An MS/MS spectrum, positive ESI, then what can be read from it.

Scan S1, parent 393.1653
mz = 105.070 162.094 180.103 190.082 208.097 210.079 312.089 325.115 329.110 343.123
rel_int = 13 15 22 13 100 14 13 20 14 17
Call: By mass alone: 105.070 C8H9+. It comes off at 2.2 min.

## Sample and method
Organism: Acer (maple)
Acquired on: maXis
Method: maXis Q-TOF, C18, positive ESI
Material: maple leaves
Extract: DCM:MeOH 2:1
Data set: 3DAtta texana fungus garden
